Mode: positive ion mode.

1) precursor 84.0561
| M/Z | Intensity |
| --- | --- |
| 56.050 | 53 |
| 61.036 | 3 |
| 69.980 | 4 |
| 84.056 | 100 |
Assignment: Ion formula probably C3H6N3+. This scan alone may not settle the call. Retention 503 s.

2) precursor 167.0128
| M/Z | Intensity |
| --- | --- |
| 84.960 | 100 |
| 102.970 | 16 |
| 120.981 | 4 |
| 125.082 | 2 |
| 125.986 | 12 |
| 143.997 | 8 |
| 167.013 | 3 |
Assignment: Probably not a sample metabolite as such: calcium adduct ion, CaC5H7N2O2+. Retention 506 s.

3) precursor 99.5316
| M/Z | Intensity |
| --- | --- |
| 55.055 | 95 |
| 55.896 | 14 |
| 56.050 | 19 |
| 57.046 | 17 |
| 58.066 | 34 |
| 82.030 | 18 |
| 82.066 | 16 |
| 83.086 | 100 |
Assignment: No annotation. Retention 507 s.

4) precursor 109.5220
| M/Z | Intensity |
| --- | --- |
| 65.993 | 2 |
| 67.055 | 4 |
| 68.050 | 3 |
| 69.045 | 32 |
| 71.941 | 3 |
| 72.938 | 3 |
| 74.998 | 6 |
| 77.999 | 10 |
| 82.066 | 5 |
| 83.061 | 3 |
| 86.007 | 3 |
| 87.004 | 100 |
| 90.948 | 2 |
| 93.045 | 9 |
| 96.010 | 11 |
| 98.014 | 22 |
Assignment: No annotation. Retention 510 s.

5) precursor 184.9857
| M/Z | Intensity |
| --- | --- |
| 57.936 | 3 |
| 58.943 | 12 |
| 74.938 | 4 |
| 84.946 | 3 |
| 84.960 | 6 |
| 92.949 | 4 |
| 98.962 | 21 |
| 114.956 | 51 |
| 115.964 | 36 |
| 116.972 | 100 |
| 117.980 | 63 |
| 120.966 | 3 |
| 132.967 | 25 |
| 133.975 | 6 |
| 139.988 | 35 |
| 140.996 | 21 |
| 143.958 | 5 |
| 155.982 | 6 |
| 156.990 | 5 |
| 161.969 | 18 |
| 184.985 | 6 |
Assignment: Likely inorganic or metal-containing ion. Retention 511 s.

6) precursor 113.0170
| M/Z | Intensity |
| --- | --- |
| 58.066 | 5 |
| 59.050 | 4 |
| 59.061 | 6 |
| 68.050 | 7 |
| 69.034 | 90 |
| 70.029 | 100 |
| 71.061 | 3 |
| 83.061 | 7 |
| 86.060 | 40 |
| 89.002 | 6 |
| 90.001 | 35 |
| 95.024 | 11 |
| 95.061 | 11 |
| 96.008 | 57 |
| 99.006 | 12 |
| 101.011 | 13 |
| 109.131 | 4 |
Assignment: Unknown. Retention 511 s.

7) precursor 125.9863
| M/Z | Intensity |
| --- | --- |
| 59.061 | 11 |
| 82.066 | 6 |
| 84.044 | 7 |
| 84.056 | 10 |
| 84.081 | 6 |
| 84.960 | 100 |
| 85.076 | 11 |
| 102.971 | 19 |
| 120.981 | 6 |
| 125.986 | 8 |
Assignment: Probably not a sample metabolite as such: calcium adduct ion, CaC3H4NO2+. This scan alone may not settle the call. Retention 512 s.

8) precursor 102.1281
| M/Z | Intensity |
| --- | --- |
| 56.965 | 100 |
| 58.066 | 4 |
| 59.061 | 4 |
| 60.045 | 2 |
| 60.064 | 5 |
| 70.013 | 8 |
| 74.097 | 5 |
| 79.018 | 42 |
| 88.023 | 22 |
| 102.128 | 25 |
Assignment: Composition C6H16N+; not identified further. This scan alone may not settle the call. Some main peaks are unassigned, so the spectrum may be mixed. Retention 512 s.

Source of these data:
MS platform: Q Exactive Plus
Method: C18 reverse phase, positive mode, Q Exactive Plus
State: PA
Material: backyard soil
Setting: city: Gilbertsville
Extract: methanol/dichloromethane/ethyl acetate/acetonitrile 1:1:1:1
Dataset: Universtiy of Oklahoma USA soils 2019
Keywords: soil, citizen science
